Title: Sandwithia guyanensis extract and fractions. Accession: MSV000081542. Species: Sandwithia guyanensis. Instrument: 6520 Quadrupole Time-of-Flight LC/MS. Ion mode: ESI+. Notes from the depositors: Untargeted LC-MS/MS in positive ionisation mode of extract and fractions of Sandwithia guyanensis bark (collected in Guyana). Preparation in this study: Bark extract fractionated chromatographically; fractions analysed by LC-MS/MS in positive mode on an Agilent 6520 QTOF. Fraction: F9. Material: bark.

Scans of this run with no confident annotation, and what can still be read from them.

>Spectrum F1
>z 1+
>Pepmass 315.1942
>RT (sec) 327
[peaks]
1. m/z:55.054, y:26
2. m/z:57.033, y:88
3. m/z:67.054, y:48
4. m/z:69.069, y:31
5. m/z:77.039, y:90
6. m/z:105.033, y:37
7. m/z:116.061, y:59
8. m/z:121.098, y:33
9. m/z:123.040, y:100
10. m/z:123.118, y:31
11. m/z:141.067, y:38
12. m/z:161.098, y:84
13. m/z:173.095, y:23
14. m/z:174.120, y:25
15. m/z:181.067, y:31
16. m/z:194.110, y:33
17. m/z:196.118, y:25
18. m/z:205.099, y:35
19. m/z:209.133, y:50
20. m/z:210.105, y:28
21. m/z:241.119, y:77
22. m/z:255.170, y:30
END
The ion is C20H27O3+.

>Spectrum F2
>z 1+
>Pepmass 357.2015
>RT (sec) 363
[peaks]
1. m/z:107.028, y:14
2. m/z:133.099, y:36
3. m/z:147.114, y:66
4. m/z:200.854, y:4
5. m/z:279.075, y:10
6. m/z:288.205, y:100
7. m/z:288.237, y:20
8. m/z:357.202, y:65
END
Ion formula probably C20H30NaO4+. This scan alone may not settle the call.

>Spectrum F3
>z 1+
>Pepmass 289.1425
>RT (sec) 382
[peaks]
1. m/z:55.017, y:20, annotation:C3H3O+
2. m/z:69.070, y:15, annotation:C5H9+
3. m/z:131.049, y:37, annotation:C9H7O+
4. m/z:137.059, y:57
5. m/z:155.085, y:28, annotation:C12H11+
6. m/z:163.074, y:32
7. m/z:168.054, y:16
8. m/z:169.101, y:20, annotation:C13H13+
9. m/z:181.063, y:24
10. m/z:183.115, y:28
11. m/z:187.075, y:63, annotation:C12H11O2+
12. m/z:188.083, y:31, annotation:C12H12O2+•
13. m/z:189.091, y:13, annotation:C12H13O2+
14. m/z:193.101, y:23, annotation:C15H13+
15. m/z:197.059, y:21
16. m/z:197.094, y:16
17. m/z:201.089, y:16
18. m/z:211.111, y:62, annotation:C15H15O+
19. m/z:221.094, y:29
20. m/z:228.113, y:57
21. m/z:229.121, y:37
22. m/z:243.137, y:100, annotation:C16H19O2+
END
Likely formula C17H20O4 ([M+H]+, ion C17H21O4+).

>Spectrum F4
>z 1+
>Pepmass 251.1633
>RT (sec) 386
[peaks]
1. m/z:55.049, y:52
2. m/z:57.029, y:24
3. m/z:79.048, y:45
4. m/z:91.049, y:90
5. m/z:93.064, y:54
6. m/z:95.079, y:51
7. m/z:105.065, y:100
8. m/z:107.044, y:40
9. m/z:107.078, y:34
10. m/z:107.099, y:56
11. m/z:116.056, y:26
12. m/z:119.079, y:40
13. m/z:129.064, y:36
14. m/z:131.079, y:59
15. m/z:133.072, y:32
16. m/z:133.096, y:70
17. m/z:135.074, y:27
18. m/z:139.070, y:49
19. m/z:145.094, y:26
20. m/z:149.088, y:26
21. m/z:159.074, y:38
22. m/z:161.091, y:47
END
Ion formula probably C15H23O3+. Some main peaks are unassigned, so the spectrum may be mixed.

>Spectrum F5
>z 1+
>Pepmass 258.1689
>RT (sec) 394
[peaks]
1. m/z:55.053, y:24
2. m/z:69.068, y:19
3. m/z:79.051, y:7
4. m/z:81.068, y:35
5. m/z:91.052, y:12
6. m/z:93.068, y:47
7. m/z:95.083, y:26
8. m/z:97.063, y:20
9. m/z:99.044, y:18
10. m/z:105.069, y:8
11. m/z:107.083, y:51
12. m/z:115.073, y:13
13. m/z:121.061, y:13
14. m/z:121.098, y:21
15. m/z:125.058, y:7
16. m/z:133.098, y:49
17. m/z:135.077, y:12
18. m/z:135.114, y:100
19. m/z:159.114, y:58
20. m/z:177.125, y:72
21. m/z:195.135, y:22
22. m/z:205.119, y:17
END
Ion formula probably C13H24NO4+. The call may need more than this one scan. Some main peaks are unassigned, so the spectrum may be mixed.

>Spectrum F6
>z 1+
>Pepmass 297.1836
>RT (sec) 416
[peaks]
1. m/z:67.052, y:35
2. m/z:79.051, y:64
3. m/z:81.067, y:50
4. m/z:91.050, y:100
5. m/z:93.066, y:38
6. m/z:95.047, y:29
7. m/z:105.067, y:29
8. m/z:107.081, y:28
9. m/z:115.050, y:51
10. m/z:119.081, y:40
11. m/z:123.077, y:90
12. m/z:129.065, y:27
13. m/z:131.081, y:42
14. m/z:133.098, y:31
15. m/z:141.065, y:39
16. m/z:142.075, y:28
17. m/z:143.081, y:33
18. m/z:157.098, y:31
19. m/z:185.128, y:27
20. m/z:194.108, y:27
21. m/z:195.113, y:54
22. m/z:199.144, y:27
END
Ion formula probably C20H25O2+. Some main peaks are unassigned, so the spectrum may be mixed.

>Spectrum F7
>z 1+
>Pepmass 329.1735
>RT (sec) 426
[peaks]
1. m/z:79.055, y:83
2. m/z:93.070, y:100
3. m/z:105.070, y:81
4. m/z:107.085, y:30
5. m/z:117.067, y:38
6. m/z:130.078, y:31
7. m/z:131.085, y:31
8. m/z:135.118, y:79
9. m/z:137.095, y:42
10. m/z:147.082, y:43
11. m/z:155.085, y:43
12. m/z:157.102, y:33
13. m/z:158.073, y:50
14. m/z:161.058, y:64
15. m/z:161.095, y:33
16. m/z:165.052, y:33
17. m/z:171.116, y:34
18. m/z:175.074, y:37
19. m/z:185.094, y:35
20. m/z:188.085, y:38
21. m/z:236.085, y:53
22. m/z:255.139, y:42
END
The ion is C20H25O4+.

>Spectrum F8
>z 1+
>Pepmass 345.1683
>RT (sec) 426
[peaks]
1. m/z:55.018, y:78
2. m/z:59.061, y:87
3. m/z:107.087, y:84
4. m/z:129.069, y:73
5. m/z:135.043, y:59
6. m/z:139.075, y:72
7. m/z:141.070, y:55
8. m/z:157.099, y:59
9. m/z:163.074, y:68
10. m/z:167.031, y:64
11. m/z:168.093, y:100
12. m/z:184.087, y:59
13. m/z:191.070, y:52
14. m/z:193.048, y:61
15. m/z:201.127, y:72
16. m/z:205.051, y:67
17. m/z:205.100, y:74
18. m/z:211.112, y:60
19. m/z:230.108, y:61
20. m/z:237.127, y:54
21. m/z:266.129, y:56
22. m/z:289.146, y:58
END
Likely formula C20H24O5 ([M+H]+, ion C20H25O5+).

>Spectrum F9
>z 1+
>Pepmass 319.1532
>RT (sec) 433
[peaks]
1. m/z:55.053, y:13, annotation:C4H7+
2. m/z:81.069, y:30, annotation:C6H9+
3. m/z:83.049, y:11, annotation:C5H7O+
4. m/z:91.055, y:15, annotation:C7H7+
5. m/z:119.085, y:17, annotation:C9H11+
6. m/z:123.044, y:24, annotation:C7H7O2+
7. m/z:129.068, y:16
8. m/z:147.042, y:14
9. m/z:149.061, y:16
10. m/z:161.060, y:32, annotation:C10H9O2+
11. m/z:165.072, y:16
12. m/z:173.059, y:33
13. m/z:174.099, y:13
14. m/z:175.075, y:100, annotation:C11H11O2+
15. m/z:188.118, y:11
16. m/z:215.109, y:12
17. m/z:223.112, y:11, annotation:C16H15O+
18. m/z:231.066, y:22, annotation:C13H11O4+
19. m/z:231.142, y:22
20. m/z:241.122, y:35, annotation:C16H17O2+
21. m/z:259.130, y:26
22. m/z:269.118, y:22, annotation:C17H17O3+
END
Likely formula C18H22O5 ([M+H]+, ion C18H23O5+).

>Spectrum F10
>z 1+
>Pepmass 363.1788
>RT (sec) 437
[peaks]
1. m/z:53.040, y:22
2. m/z:55.054, y:45, annotation:C4H7+
3. m/z:69.070, y:32, annotation:C5H9+
4. m/z:81.070, y:100, annotation:C6H9+
5. m/z:83.013, y:81, annotation:C4H3O2+
6. m/z:91.054, y:43, annotation:C7H7+
7. m/z:93.069, y:57, annotation:C7H9+
8. m/z:95.085, y:31, annotation:C7H11+
9. m/z:105.070, y:54, annotation:C8H9+
10. m/z:117.071, y:25, annotation:C9H9+
11. m/z:119.084, y:37
12. m/z:123.116, y:72, annotation:C9H15+
13. m/z:133.100, y:71
14. m/z:149.060, y:30, annotation:C9H9O2+
15. m/z:149.095, y:39, annotation:C10H13O+
16. m/z:171.045, y:23, annotation:C11H7O2+
17. m/z:171.081, y:34, annotation:C12H11O+
18. m/z:175.075, y:27, annotation:C11H11O2+
19. m/z:187.112, y:25, annotation:C13H15O+
20. m/z:189.090, y:64
21. m/z:203.070, y:36, annotation:C12H11O3+
22. m/z:209.097, y:21
END
Likely formula C20H26O6 ([M+H]+, ion C20H27O6+).

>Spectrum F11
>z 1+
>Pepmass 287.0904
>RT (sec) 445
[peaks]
1. m/z:143.085, y:57, annotation:C11H11+
2. m/z:153.069, y:65, annotation:C12H9+
3. m/z:157.064, y:58, annotation:C11H9O+
4. m/z:165.071, y:84, annotation:C13H9+
5. m/z:171.080, y:81, annotation:C12H11O+
6. m/z:181.100, y:61
7. m/z:183.079, y:49
8. m/z:185.059, y:92, annotation:C12H9O2+
9. m/z:197.059, y:53, annotation:C13H9O2+
10. m/z:198.067, y:59
11. m/z:199.074, y:56
12. m/z:200.083, y:100, annotation:C13H12O2+•
13. m/z:201.055, y:51, annotation:C12H9O3+
14. m/z:209.095, y:44
15. m/z:211.075, y:84, annotation:C14H11O2+
16. m/z:212.082, y:45
17. m/z:213.055, y:58, annotation:C13H9O3+
18. m/z:227.070, y:100, annotation:C14H11O3+
19. m/z:241.085, y:62
20. m/z:244.074, y:75
21. m/z:244.109, y:48
22. m/z:245.082, y:49, annotation:C14H13O4+
END
Likely formula C16H14O5 ([M+H]+, ion C16H15O5+).

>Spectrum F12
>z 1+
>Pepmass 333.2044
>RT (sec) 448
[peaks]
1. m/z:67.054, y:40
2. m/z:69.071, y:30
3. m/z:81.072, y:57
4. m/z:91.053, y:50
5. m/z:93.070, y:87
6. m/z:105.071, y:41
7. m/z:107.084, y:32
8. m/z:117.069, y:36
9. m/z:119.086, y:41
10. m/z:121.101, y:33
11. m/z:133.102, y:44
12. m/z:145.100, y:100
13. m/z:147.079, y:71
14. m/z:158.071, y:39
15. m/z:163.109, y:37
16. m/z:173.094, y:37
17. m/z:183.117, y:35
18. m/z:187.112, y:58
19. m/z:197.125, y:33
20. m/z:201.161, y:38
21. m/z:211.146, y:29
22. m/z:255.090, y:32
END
Likely formula C20H28O4 ([M+H]+, ion C20H29O4+).

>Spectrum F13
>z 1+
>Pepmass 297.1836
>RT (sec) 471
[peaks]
1. m/z:55.055, y:30, annotation:C4H7+
2. m/z:69.070, y:90, annotation:C5H9+
3. m/z:121.101, y:22, annotation:C9H13+
4. m/z:129.070, y:17, annotation:C10H9+
5. m/z:133.101, y:21, annotation:C10H13+
6. m/z:143.085, y:25, annotation:C11H11+
7. m/z:157.101, y:62, annotation:C12H13+
8. m/z:159.080, y:46, annotation:C11H11O+
9. m/z:161.095, y:21, annotation:C11H13O+
10. m/z:171.081, y:49, annotation:C12H11O+
11. m/z:171.116, y:21, annotation:C13H15+
12. m/z:173.097, y:30, annotation:C12H13O+
13. m/z:181.102, y:23, annotation:C14H13+
14. m/z:185.096, y:100, annotation:C13H13O+
15. m/z:189.090, y:50, annotation:C12H13O2+
16. m/z:194.108, y:19, annotation:C15H14+•
17. m/z:199.112, y:38, annotation:C14H15O+
18. m/z:213.091, y:59, annotation:C14H13O2+
19. m/z:215.109, y:17
20. m/z:227.107, y:63, annotation:C15H15O2+
21. m/z:241.122, y:35, annotation:C16H17O2+
22. m/z:241.160, y:25, annotation:C17H21O+
END
Ion formula probably C20H25O2+.

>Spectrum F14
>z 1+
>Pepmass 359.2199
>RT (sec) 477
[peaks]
1. m/z:69.069, y:100, annotation:C5H9+
2. m/z:95.084, y:30
3. m/z:107.085, y:52, annotation:C8H11+
4. m/z:119.085, y:32, annotation:C9H11+
5. m/z:123.080, y:31, annotation:C8H11O+
6. m/z:143.084, y:38
7. m/z:157.100, y:47, annotation:C12H13+
8. m/z:159.116, y:57, annotation:C12H15+
9. m/z:169.101, y:52, annotation:C13H13+
10. m/z:173.095, y:69
11. m/z:175.111, y:75, annotation:C12H15O+
12. m/z:183.117, y:35, annotation:C14H15+
13. m/z:187.111, y:38, annotation:C13H15O+
14. m/z:197.131, y:52
15. m/z:201.126, y:31
16. m/z:211.147, y:69
17. m/z:213.127, y:73, annotation:C15H17O+
18. m/z:225.127, y:30, annotation:C16H17O+
19. m/z:231.139, y:37, annotation:C15H19O2+
20. m/z:241.159, y:32, annotation:C17H21O+
21. m/z:284.179, y:37
22. m/z:299.201, y:57, annotation:C20H27O2+
END
Likely formula C22H30O4 ([M+H]+, ion C22H31O4+).

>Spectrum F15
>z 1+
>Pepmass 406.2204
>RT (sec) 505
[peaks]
1. m/z:69.071, y:10, annotation:C5H9+
2. m/z:83.049, y:15, annotation:C5H7O+
3. m/z:109.102, y:6, annotation:C8H13+
4. m/z:171.081, y:6, annotation:C12H11O+
5. m/z:194.109, y:6
6. m/z:201.091, y:13, annotation:C13H13O2+
7. m/z:209.133, y:10, annotation:C16H17+
8. m/z:217.087, y:8
9. m/z:227.107, y:11, annotation:C15H15O2+
10. m/z:227.142, y:6, annotation:C16H19O+
11. m/z:237.128, y:100
12. m/z:239.108, y:9
13. m/z:255.139, y:72, annotation:C17H19O2+
14. m/z:257.118, y:18, annotation:C16H17O3+
15. m/z:265.160, y:14, annotation:C19H21O+
16. m/z:269.156, y:16
17. m/z:283.171, y:9
18. m/z:293.155, y:68, annotation:C20H21O2+
19. m/z:296.142, y:16, annotation:C19H20O3+•
20. m/z:311.165, y:16, annotation:C20H23O3+
21. m/z:329.176, y:56, annotation:C20H25O4+
22. m/z:347.185, y:7, annotation:C20H27O5+
END
Likely formula C22H28O6 ([M+NH4]+, ion C22H32NO6+).

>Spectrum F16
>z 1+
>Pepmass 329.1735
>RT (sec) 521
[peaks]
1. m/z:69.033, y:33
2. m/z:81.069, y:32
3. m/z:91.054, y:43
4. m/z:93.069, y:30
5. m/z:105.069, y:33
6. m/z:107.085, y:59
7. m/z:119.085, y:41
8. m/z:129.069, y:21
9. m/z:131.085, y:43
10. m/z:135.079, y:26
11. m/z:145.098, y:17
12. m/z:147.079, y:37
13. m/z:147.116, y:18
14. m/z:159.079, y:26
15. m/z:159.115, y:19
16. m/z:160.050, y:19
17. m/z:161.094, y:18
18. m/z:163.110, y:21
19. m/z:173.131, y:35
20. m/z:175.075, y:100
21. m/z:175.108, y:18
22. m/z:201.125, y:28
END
Ion formula probably C20H25O4+. Another ion of the same compound would help confirm this.

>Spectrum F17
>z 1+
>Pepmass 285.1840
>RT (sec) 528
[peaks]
1. m/z:55.054, y:43, annotation:C4H7+
2. m/z:57.069, y:28, annotation:C4H9+
3. m/z:67.054, y:28, annotation:C5H7+
4. m/z:81.070, y:38, annotation:C6H9+
5. m/z:83.013, y:100, annotation:C4H3O2+
6. m/z:85.029, y:59, annotation:C4H5O2+
7. m/z:93.071, y:25, annotation:C7H9+
8. m/z:105.070, y:36, annotation:C8H9+
9. m/z:107.085, y:27, annotation:C8H11+
10. m/z:130.078, y:37, annotation:C10H10+•
11. m/z:133.100, y:32
12. m/z:145.099, y:28
13. m/z:154.077, y:25, annotation:C12H10+•
14. m/z:159.082, y:24
15. m/z:169.101, y:34, annotation:C13H13+
16. m/z:171.117, y:49, annotation:C13H15+
17. m/z:189.090, y:27, annotation:C12H13O2+
18. m/z:199.076, y:27, annotation:C13H11O2+
19. m/z:201.089, y:24
20. m/z:215.107, y:35, annotation:C14H15O2+
21. m/z:227.142, y:24
22. m/z:243.139, y:29, annotation:C16H19O2+
END
Ion formula probably C19H25O2+.

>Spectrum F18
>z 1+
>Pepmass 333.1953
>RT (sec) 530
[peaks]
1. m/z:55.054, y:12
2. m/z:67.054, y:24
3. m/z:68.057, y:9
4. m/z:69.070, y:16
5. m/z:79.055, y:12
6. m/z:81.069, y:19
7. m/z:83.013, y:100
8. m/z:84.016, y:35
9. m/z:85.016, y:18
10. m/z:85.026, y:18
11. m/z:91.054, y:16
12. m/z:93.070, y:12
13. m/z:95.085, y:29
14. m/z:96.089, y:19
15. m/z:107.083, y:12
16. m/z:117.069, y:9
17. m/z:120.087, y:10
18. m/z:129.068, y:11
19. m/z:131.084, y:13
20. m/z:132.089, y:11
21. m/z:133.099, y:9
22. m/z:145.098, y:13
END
Low-mass fragments fit 95.085 C7H11+, 93.070 C7H9+, 91.054 C7H7+, 83.013 C4H3O2+, 81.069 C6H9+, 79.055 C6H7+, 69.070 C5H9+, 67.054 C5H7+, 55.054 C4H7+. Possible markers: 91.054 (benzyl or tropylium).

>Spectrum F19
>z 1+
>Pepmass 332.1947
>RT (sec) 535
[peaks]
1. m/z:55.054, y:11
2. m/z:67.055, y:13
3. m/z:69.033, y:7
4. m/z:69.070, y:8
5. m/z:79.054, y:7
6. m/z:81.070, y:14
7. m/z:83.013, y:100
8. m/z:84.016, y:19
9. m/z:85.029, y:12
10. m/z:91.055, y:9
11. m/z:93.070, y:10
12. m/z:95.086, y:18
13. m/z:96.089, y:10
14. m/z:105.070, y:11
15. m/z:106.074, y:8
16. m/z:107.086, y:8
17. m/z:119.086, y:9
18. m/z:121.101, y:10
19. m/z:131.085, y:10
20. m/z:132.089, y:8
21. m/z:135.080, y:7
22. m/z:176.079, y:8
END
Low-mass fragments fit 131.085 C10H11+, 121.101 C9H13+, 119.086 C9H11+, 107.086 C8H11+, 105.070 C8H9+, 95.086 C7H11+, 93.070 C7H9+, 91.055 C7H7+, 85.029 C4H5O2+, 83.013 C4H3O2+, 81.070 C6H9+, 79.054 C6H7+, 69.070 C5H9+, 69.033 C4H5O+, 67.055 C5H7+, 55.054 C4H7+.

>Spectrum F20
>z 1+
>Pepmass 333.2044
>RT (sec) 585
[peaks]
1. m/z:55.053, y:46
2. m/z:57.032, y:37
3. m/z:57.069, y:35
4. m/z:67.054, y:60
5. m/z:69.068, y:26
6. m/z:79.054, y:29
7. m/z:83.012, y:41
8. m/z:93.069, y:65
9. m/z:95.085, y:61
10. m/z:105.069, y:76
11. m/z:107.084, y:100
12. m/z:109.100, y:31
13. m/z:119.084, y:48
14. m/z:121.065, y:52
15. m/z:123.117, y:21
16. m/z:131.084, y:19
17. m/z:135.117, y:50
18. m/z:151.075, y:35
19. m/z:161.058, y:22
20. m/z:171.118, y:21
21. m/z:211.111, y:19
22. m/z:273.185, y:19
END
The ion is C20H29O4+.

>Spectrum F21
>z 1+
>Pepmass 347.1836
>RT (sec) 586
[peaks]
1. m/z:67.054, y:14, annotation:C5H7+
2. m/z:83.013, y:100, annotation:C4H3O2+
3. m/z:91.054, y:14, annotation:C7H7+
4. m/z:93.070, y:27, annotation:C7H9+
5. m/z:95.085, y:14, annotation:C7H11+
6. m/z:105.070, y:17, annotation:C8H9+
7. m/z:107.086, y:24, annotation:C8H11+
8. m/z:119.086, y:34, annotation:C9H11+
9. m/z:121.065, y:16, annotation:C8H9O+
10. m/z:131.086, y:11, annotation:C10H11+
11. m/z:133.100, y:14, annotation:C10H13+
12. m/z:135.118, y:15, annotation:C10H15+
13. m/z:137.060, y:10, annotation:C8H9O2+
14. m/z:143.085, y:12, annotation:C11H11+
15. m/z:147.116, y:25
16. m/z:157.102, y:21, annotation:C12H13+
17. m/z:159.082, y:14
18. m/z:159.116, y:16, annotation:C12H15+
19. m/z:183.116, y:11, annotation:C14H15+
20. m/z:185.095, y:11, annotation:C13H13O+
21. m/z:203.069, y:29
22. m/z:215.106, y:11
END
Likely formula C20H26O5 ([M+H]+, ion C20H27O5+).

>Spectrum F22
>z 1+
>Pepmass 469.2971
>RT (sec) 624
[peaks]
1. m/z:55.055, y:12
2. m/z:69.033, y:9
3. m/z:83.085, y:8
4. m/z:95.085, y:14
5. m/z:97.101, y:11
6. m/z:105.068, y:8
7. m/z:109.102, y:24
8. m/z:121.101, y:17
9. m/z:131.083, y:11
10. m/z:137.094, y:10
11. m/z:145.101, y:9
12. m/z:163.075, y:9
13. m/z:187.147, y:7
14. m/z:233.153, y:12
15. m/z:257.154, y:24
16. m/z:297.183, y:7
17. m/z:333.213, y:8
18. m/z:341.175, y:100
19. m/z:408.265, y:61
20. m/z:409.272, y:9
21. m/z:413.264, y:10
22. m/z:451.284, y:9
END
Low-mass fragments fit 145.101 C11H13+, 121.101 C9H13+, 109.102 C8H13+, 97.101 C7H13+, 95.085 C7H11+, 83.085 C6H11+, 69.033 C4H5O+, 55.055 C4H7+.
